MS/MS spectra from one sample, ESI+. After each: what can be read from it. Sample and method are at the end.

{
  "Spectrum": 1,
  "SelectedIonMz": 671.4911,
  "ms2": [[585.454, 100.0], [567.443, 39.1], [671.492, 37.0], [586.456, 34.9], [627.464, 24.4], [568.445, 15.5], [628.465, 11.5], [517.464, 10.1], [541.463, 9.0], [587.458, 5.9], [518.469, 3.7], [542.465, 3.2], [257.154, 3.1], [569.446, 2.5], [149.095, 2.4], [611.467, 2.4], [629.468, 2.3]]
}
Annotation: Formula candidates: C41H67O7+ (93% of fragment height). Retention time: 7.3 min.

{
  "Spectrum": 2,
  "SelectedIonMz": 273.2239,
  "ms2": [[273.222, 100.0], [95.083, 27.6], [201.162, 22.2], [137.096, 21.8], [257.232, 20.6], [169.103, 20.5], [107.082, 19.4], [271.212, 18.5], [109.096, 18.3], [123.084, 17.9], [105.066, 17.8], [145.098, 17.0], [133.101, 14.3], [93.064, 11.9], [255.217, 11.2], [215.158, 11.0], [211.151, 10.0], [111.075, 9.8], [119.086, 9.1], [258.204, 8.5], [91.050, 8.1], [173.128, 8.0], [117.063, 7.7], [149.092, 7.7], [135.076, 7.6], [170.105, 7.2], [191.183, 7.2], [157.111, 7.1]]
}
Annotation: Tentative composition C19H29O+. Much of the strong signal is not assigned to this ion. Retention time: 5.3 min.

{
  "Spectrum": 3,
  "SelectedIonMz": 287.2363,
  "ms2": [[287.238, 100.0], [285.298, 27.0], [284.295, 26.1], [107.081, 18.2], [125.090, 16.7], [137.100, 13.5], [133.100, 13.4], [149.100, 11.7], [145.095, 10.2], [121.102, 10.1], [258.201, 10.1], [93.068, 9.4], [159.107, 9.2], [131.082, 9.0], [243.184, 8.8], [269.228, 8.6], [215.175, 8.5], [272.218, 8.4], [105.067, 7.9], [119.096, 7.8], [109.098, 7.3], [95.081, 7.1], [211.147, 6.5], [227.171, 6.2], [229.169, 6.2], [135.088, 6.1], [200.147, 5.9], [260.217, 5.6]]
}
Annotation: Tentative composition C20H31O+. A better scan would help confirm this. Retention time: 5.6 min.

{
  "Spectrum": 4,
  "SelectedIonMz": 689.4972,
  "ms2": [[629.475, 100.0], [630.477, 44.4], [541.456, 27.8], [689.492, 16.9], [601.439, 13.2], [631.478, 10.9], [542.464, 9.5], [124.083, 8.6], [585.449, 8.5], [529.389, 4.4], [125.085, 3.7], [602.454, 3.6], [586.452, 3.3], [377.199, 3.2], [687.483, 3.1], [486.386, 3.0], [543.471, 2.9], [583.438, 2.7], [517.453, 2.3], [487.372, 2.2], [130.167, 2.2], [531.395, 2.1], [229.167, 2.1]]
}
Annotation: Tentative composition C39H70NaO8+. (p = 0.59). Retention time: 6.9 min.
Ranked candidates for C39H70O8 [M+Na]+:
  Plagioneurin a, CCCCCCCCCCCCC(O)C1CCC(C(O)CC(CCCCC(O)CCCCCCCC2=CC(C)OC2=O)OC(C)=O)O1, p=0.10
  Uvaribonin, CCCCCCCCCCCCC(O)C1CCC(C(CC(O)CCCCCCCCCC(O)CCC2=CC(C)OC2=O)OC(C)=O)O1, p=0.07
  none of these, p=0.83
Peak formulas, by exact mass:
  m/z 529.389 C31H54NaO5+
  m/z 629.475 C37H66NaO6+ (loss of C2H4O2)
  m/z 689.492 C39H70NaO8+ precursor

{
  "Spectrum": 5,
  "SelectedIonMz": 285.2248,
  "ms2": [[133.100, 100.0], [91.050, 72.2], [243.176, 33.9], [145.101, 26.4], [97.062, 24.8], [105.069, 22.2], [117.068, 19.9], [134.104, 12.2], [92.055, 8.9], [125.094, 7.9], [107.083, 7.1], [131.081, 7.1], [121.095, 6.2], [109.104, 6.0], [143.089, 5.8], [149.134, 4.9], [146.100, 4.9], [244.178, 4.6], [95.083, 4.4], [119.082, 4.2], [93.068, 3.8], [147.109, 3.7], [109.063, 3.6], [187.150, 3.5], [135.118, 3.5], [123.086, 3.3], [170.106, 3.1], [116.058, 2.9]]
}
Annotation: Tentative composition C20H29O+. (p = 0.86). Retention time: 5.1 min.
Ranked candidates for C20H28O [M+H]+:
  Lynestrenol, C#CC1(O)CCC2C3CCC4=CCCCC4C3CCC21C, p=0.26
  Cingestol, C#CC1(O)CCC2C3CC=C4CCCCC4C3CCC21C, p=0.06
  CC1=CCC2=C(CCC3C2CCC2(C)C3CCC23CO3)C1, p=0.03
  none of these, p=0.65
Peak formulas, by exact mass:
  m/z 105.069 C8H9+
  m/z 125.094 C8H13O+
  m/z 133.100 C10H13+
  m/z 145.101 C11H13+
  m/z 149.134 C11H17+
  m/z 243.176 C17H23O+ (loss of C3H6)

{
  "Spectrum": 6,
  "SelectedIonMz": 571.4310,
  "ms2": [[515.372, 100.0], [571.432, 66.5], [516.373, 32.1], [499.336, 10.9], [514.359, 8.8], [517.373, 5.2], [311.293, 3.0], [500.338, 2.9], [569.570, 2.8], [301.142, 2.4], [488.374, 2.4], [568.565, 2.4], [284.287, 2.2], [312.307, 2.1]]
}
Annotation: Tentative composition C34H60NaO5+. (p = 0.71). Retention time: 6.8 min.
Peak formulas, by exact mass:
  m/z 499.336 C29H48NaO5+ (loss of C5H12)
  m/z 515.372 C30H52NaO5+ (loss of C4H8)
  m/z 571.432 C34H60NaO5+ precursor

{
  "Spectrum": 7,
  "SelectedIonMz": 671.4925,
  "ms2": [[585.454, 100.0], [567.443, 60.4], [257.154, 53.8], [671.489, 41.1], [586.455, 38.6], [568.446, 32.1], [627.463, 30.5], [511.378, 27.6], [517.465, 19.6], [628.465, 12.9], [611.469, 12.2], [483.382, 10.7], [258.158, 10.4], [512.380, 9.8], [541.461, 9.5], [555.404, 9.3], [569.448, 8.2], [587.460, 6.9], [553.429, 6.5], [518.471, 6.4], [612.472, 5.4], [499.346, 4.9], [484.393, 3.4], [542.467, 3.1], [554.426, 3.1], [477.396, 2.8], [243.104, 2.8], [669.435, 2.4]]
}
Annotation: Formula candidates: C41H67O7+ (93% of fragment height). Losses from the precursor: C2H4O2 to 611.469. Retention time: 7.3 min.

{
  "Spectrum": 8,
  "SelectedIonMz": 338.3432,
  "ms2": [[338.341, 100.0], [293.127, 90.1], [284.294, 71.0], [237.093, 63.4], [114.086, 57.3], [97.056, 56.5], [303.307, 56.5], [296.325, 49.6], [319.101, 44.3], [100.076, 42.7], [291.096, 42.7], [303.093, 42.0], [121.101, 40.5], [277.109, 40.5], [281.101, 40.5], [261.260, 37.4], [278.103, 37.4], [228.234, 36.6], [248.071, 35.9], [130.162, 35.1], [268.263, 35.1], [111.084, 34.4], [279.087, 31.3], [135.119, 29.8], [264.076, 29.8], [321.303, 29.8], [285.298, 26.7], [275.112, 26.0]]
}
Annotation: Composition C22H44NO+; not identified further. A better scan would help confirm this. Much of the strong signal is not assigned to this ion. Retention time: 6.3 min.

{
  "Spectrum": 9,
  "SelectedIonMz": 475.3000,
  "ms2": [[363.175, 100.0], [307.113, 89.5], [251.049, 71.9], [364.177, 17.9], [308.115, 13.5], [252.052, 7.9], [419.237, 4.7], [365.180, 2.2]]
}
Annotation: Likely formula C28H43O4P ([M+H]+, ion C28H44O4P+). Retention time: 5.4 min.

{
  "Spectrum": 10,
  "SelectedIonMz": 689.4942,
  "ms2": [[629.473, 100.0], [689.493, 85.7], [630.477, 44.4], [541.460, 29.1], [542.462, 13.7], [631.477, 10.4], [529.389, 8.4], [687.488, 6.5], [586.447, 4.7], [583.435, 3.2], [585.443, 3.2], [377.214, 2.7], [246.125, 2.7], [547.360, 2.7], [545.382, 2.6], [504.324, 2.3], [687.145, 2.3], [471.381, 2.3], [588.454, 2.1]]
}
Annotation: Tentative composition C39H70NaO8+. (p = 0.59). Retention time: 6.8 min.
Ranked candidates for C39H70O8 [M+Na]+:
  Plagioneurin a, CCCCCCCCCCCCC(O)C1CCC(C(O)CC(CCCCC(O)CCCCCCCC2=CC(C)OC2=O)OC(C)=O)O1, p=0.10
  Uvaribonin, CCCCCCCCCCCCC(O)C1CCC(C(CC(O)CCCCCCCCCC(O)CCC2=CC(C)OC2=O)OC(C)=O)O1, p=0.07
  none of these, p=0.83
Peak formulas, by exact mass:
  m/z 529.389 C31H54NaO5+
  m/z 629.473 C37H66NaO6+ (loss of C2H4O2)

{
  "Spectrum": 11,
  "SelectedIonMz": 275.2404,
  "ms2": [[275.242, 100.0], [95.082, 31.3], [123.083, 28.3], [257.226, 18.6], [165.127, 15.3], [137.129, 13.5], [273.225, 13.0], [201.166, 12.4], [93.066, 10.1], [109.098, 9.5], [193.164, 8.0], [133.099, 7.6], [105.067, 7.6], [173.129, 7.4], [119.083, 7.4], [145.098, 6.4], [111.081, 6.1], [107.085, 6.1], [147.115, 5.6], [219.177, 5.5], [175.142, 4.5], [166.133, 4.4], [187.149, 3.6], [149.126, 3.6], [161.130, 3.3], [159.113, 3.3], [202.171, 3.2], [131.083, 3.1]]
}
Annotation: Losses from the precursor: H2O to 257.226, C4H8 to 219.177. Retention time: 5.4 min.

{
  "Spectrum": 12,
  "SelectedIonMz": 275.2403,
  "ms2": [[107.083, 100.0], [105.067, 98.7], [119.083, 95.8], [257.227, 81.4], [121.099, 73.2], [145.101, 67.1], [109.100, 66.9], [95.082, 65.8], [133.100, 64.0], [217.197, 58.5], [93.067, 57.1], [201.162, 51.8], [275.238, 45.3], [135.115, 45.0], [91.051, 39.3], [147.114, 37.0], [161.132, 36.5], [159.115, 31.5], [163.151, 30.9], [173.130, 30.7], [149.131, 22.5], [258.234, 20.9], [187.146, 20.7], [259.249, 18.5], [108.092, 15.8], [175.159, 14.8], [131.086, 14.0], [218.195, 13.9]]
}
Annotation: Composition C19H31O+; not identified further. Retention time: 5.8 min.

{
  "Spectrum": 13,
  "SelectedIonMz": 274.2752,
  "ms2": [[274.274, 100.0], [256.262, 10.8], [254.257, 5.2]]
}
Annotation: Tentative composition C16H36NO2+. A better scan would help confirm this. (p = 0.88). Retention time: 7.7 min.
Ranked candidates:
  Lauryldiethanolamine, CCCCCCCCCCCCN(CCO)CCO as [M+H]+, p=0.21
  Palmitic acid, CCCCCCCCCCCCCCCC(=O)O as [M+NH4]+, p=0.10
  none of these, p=0.69
Peak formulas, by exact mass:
  m/z 256.262 C16H34NO+ (loss of H2O)
  m/z 274.274 C16H36NO2+ precursor

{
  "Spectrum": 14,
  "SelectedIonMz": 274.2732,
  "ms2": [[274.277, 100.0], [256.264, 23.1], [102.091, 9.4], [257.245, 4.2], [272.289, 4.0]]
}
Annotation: Composition C16H36NO2+; not identified further. (p = 0.92). Retention time: 8.5 min.
Ranked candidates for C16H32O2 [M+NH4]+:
  Palmitic acid, CCCCCCCCCCCCCCCC(=O)O, p=0.30
  none of these, p=0.70
Peak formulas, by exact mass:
  m/z 102.091 C5H12NO+
  m/z 256.264 C16H34NO+ (loss of H2O)
  m/z 257.245 C16H33O2+ (loss of NH3)
  m/z 274.277 C16H36NO2+ precursor

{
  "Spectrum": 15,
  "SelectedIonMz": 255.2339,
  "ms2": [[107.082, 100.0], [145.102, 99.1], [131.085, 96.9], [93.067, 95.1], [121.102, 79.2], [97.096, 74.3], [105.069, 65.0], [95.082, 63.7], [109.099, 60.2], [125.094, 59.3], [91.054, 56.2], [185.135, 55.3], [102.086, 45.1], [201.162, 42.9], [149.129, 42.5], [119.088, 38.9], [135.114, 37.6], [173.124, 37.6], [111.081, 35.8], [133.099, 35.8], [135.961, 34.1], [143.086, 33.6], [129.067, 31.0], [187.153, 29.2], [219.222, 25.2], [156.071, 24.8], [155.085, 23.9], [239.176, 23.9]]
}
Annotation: Tentative composition C16H31O2+. Much of the strong signal is not assigned to this ion. Retention time: 5.2 min.

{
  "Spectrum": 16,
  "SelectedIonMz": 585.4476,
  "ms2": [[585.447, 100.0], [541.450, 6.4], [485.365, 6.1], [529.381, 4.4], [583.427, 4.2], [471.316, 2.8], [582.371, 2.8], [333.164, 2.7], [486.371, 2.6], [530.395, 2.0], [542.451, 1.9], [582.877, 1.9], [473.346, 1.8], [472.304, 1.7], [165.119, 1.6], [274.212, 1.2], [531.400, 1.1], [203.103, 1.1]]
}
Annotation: Losses from the precursor: CO2 to 541.450, C4H8 to 529.381. Retention time: 7.0 min.

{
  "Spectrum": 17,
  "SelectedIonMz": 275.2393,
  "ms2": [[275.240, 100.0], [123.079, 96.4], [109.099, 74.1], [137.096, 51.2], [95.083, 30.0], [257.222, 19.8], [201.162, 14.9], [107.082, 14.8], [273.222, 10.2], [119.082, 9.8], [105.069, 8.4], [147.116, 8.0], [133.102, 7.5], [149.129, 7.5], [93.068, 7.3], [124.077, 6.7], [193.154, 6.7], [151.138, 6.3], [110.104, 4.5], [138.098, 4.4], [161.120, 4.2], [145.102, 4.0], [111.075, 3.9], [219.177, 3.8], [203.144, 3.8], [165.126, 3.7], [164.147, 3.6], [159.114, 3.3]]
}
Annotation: Likely formula C19H30O ([M+H]+, ion C19H31O+). (p = 0.77). Retention time: 5.5 min.
Ranked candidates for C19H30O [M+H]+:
  Androstenol, CC12C=CCC1C1CCC3CC(O)CCC3(C)C1CC2, p=0.33
  none of these, p=0.67
Peak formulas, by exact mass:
  m/z 93.068 C7H9+
  m/z 105.069 C8H9+
  m/z 123.079 C8H11O+
  m/z 133.102 C10H13+
  m/z 137.096 C9H13O+
  m/z 145.102 C11H13+
  m/z 147.116 C11H15+
  m/z 201.162 C15H21+ (loss of C4H10O)
  m/z 275.240 C19H31O+ precursor

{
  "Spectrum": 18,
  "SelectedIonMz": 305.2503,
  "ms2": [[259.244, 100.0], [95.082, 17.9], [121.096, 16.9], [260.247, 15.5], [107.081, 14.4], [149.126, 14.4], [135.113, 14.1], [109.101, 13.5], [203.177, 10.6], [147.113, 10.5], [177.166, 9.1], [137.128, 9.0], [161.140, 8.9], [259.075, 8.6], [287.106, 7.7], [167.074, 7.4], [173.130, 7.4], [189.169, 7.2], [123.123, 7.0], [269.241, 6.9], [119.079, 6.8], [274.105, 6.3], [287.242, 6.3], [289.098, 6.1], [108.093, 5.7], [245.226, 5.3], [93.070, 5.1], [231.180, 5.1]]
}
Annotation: Composition C20H33O2+; not identified further. Much of the strong signal is not assigned to this ion. Retention time: 5.4 min.

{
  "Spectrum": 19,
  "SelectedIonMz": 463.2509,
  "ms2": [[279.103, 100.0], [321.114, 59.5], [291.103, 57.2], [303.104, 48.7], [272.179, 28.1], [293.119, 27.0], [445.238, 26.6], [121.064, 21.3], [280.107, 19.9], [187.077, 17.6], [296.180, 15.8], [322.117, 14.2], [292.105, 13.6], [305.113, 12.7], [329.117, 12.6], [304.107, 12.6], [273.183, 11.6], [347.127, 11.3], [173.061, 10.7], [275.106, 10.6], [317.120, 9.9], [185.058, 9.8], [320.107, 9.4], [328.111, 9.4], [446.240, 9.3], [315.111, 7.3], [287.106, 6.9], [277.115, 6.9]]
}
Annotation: Tentative composition C29H35O5+. (p = 0.65). Retention time: 5.6 min.
Peak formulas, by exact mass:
  m/z 121.064 C8H9O+
  m/z 173.061 C11H9O2+
  m/z 185.058 C12H9O2+
  m/z 187.077 C12H11O2+
  m/z 275.106 C19H15O2+
  m/z 279.103 C18H15O3+
  m/z 287.106 C20H15O2+
  m/z 291.103 C19H15O3+
  m/z 293.119 C19H17O3+
  m/z 303.104 C20H15O3+
  m/z 317.120 C21H17O3+
  m/z 321.114 C20H17O4+
  m/z 347.127 C22H19O4+
  m/z 445.238 C29H33O4+ (loss of H2O)

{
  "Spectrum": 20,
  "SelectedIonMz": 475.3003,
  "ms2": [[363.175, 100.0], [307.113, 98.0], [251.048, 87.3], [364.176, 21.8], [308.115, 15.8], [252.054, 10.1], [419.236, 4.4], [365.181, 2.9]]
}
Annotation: Likely formula C28H43O4P ([M+H]+, ion C28H44O4P+). Retention time: 5.4 min.

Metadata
Organism or sample type: Streptomyces sp. QL37
Acquired on: microTOF LC
Preparation in this study: Culture extracts diluted 1:10 and analysed by microTOF LC-MS; media controls diluted 1:10 or 1:100.
Study design: Extracts of Streptomyces sp. QL37 wild type, lug gene mutants and strains with lug genes expressed from an ermE promoter were grown on MM and R5 media and analysed alongside media controls and a lugdunomycin standard. The design tests the role of lug genes in lugdunomycin production.
Genotype: empty vector pSET152
Medium: minimal medium (MM)
Dataset: Streptomyces species QL37 standards
Keywords: standards, pure compounds
